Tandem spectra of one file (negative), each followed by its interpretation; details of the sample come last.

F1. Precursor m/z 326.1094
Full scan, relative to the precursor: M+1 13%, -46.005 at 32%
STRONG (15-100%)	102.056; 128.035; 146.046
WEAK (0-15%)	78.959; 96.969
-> Best ion formula, uncertain: C11H20NO10-. It comes off at 0.8 min. CE 35.
Fragment ions: 102.056 = C4H8NO2- | 128.035 = C5H6NO3- loss of C6H14O7 | 146.046 = C5H8NO4- loss of C6H12O6

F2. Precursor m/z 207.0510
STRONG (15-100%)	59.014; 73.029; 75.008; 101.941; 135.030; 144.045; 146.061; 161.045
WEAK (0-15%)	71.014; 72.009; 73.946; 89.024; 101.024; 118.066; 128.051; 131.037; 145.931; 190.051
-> Best ion formula, uncertain: C7H11O7-. The spectrum may be mixed. It comes off at 4.1 min. CE 35.
Fragment ions: 59.014 = C2H3O2- loss of C5H8O5 | 71.014 = C3H3O2- loss of C4H8O5 | 73.029 = C3H5O2- loss of C4H6O5 | 75.008 = C2H3O3- loss of C5H8O4 | 89.024 = C3H5O3- loss of C4H6O4 | 101.024 = C4H5O3- loss of C3H6O4 | 135.030 = C4H7O5- loss of C3H4O2 | 161.045 = C6H9O5- loss of CH2O2

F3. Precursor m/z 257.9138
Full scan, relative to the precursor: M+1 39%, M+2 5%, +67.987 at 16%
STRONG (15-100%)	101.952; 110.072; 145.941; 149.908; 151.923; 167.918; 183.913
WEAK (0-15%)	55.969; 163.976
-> Reads as inorganic or metal-containing ion. It comes off at 0.5 min. CE 35.

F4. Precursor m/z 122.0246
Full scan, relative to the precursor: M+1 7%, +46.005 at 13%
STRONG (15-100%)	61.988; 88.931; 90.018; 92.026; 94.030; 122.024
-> Precursor loses CO to 94.030. It comes off at 8.9 min. CE 35.

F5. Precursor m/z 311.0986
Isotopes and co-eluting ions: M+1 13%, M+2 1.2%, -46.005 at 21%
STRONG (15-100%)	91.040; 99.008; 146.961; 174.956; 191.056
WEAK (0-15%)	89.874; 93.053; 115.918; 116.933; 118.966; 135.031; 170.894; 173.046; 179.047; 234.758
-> Best ion formula, uncertain: C11H19O10-. Some main peaks are unassigned, so the spectrum may be mixed. It comes off at 4.2 min. CE 35.

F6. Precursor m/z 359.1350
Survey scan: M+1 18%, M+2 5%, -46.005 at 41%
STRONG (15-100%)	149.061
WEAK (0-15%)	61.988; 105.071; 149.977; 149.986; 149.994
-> Ion formula C16H23O9-; adduct and structure open. A better scan would help confirm this. It comes off at 8.4 min. CE 35.
Fragment ions: 105.071 = C8H9- | 149.061 = C9H9O2-

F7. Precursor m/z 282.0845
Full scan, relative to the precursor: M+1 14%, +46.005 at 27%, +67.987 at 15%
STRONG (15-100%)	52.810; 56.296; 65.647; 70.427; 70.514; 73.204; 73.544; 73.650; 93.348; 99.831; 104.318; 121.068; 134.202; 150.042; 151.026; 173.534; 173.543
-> Likely formula C10H13N5O5 ([M-H]-, ion C10H12N5O5-). Some main peaks are unassigned, so the spectrum may be mixed. It comes off at 4.1 min. CE 35.

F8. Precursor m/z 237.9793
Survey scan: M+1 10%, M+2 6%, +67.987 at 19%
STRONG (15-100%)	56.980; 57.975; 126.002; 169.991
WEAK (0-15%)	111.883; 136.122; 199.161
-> Likely formula C6H5NO3S ([M-H+HCOONa]-, ion C7H5NNaO5S-). Another ion of the same compound would help confirm this. It comes off at 6.4 min. CE 35.
Fragment ions: 56.980 = C2HS- loss of C5H4NNaO5 | 57.975 = CNS- loss of C6H5NaO5 | 126.002 = C5H4NOS- loss of C2HNaO4 | 169.991 = C6H4NO3S- loss of CHNaO2

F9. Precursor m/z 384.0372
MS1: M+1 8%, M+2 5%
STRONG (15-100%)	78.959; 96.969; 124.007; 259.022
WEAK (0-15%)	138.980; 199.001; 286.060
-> Best ion formula, uncertain: C8H19NO12PS-. Another ion of the same compound would help confirm this. It comes off at 0.7 min. CE 35.
Fragment ions: 78.959 = O3P- | 96.969 = H2O4P- | 124.007 = C2H6NO3S- | 138.980 = C2H4O5P- | 199.001 = C4H8O7P- loss of C4H11NO5S | 259.022 = C6H12O9P- loss of C2H7NO3S | 286.060 = C8H16NO8S- loss of H3PO4

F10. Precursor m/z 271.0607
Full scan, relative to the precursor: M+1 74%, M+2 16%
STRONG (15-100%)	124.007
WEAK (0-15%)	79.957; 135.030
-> Unassigned. It comes off at 0.8 min. CE 35.

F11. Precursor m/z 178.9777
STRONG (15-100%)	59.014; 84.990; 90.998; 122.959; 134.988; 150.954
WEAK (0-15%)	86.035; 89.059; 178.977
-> Reads as inorganic or metal-containing ion. The spectrum may be mixed. It comes off at 7.1 min. CE 35.

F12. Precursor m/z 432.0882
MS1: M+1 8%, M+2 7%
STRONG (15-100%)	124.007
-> Tentative formulas, best first: C19H18N3O7S-, score 0.11. It comes off at 0.7 min. CE 35.

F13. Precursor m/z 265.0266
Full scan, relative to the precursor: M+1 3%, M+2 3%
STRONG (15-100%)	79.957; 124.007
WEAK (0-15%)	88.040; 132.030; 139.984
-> Precursor loses C2H8NO4P to 124.007. Tentative formulas, best first: C4H14N2O7PS-, score 0.35. It comes off at 0.7 min. CE 35.

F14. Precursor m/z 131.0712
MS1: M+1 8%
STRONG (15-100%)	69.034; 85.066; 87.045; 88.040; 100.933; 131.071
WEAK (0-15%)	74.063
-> Ion formula C6H11O3-; adduct and structure open. A better scan would help confirm this. It comes off at 2.4 min. CE 35.
Fragment ions: 69.034 = C4H5O- loss of C2H6O2 | 85.066 = C5H9O- loss of CH2O2 | 87.045 = C4H7O2- loss of C2H4O | 131.071 = C6H11O3- precursor

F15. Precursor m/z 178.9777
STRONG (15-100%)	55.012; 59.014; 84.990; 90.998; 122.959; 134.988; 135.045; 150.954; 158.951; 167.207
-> Reads as inorganic or metal-containing ion. The spectrum may be mixed. It comes off at 7.8 min. CE 35.

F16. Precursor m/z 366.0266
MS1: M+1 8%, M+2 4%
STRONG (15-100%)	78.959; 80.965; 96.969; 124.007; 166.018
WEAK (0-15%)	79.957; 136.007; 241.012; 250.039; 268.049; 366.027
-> Likely formula C8H18NO11PS ([M-H]-, ion C8H17NO11PS-). It comes off at 0.9 min. CE 35.
Fragment ions: 78.959 = O3P- | 80.965 = HO3S- | 96.969 = H2O4P- | 124.007 = C2H6NO3S- | 136.007 = C3H6NO3S- | 166.018 = C4H8NO4S- | 241.012 = C6H10O8P- loss of C2H7NO3S | 268.049 = C8H14NO7S- loss of H3PO4 | 366.027 = C8H17NO11PS- precursor
Candidates for C8H18NO11PS [M-H]-, with the chance of each: 0.06 O=C(CNCCS(=O)(=O)O)C(O)C(O)C(O)COP(=O)(O)O (in silico) | 0.05 O=P(O)(O)OCC1OC(O)C(NCCS(=O)(=O)O)C(O)C1O (in silico) | 0.04 O=P(O)(O)OCC1OC(O)(CNCCS(=O)(=O)O)C(O)C1O (in silico) | 0.85 none of these

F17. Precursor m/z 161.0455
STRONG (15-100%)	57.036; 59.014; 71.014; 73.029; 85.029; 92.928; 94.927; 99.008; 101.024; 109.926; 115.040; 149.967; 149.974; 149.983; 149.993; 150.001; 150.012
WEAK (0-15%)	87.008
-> Ion formula C6H9O5-; adduct and structure open. The spectrum may be mixed. It comes off at 1.7 min. CE 35.

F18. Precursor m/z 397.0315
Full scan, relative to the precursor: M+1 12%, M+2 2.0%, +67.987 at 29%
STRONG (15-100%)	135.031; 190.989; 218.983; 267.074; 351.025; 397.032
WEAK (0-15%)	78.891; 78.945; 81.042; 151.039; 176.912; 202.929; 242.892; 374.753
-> Precursor loses CH2O2 to 351.025. It comes off at 3.0 min. CE 35.

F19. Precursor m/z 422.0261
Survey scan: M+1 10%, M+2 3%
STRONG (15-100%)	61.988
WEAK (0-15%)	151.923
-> Tentative formulas, best first: C10H18NO13P2-, score 0.72. It comes off at 4.5 min. CE 35.

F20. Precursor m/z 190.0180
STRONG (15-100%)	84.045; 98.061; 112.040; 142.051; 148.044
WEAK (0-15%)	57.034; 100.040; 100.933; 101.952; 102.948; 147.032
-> Best ion formula, uncertain: C6H8NO4S-. The spectrum may be mixed. It comes off at 5.7 min. CE 35.
Fragment ions: 57.034 = C3H5O- loss of C3H3NO3S | 84.045 = C4H6NO- loss of C2H2O3S | 98.061 = C5H8NO- loss of CO3S | 100.040 = C4H6NO2- loss of C2H2O2S | 112.040 = C5H6NO2- loss of CH2O2S | 142.051 = C6H8NO3- loss of OS

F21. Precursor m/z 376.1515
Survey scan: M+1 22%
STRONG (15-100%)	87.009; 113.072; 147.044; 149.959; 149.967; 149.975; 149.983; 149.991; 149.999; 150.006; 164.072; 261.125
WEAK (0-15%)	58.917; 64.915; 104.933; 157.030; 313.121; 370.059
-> Best ion formula, uncertain: C18H22N3O6-. It comes off at 6.8 min. CE 35.
Fragment ions: 87.009 = C3H3O3- | 113.072 = C5H9N2O- | 147.044 = C9H7O2- | 164.072 = C9H10NO2- | 261.125 = C14H17N2O3- loss of C4H5NO3
Candidates for C18H23N3O6 [M-H]-, with the chance of each: 0.35 Asp-Pro-Phe, NC(CC(=O)O)C(=O)N1CCCC1C(=O)NC(Cc1ccccc1)C(=O)O | 0.65 none of these

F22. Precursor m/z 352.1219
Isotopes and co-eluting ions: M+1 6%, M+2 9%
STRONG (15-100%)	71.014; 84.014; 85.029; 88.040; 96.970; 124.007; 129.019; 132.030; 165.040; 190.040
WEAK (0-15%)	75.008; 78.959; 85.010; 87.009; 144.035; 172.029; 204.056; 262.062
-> No annotation. It comes off at 0.7 min. CE 35.

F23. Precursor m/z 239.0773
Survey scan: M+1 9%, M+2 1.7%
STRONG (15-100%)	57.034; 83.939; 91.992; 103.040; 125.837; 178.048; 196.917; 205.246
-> Best ion formula, uncertain: C8H15O8-. Some main peaks are unassigned, so the spectrum may be mixed. It comes off at 2.9 min. CE 35.

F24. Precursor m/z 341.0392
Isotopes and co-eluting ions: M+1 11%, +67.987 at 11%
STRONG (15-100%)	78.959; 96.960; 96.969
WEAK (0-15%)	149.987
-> Reads as inorganic or metal-containing ion. It comes off at 2.6 min. CE 35.

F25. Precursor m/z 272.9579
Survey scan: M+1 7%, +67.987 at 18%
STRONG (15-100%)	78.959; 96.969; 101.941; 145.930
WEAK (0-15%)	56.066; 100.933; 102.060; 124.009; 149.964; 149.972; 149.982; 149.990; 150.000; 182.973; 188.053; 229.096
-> Reads as inorganic or metal-containing ion. It comes off at 2.1 min. CE 35.

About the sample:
Organism or sample type: Homo sapiens
Instrument: Thermo Fusion Tribrid Orbitrap
Preparation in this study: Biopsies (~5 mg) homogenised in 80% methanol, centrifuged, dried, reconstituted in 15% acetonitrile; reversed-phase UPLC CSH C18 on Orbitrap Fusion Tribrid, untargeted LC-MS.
Sample: clinical group: ulcerative colitis; material: colon biopsy; treatment: before FMT-AID; chromatography: Reversed phase; ACQUITY UPLC CSH C18 (100 x 1 mm, 1.7 um); factor: Pre-FMT
Project: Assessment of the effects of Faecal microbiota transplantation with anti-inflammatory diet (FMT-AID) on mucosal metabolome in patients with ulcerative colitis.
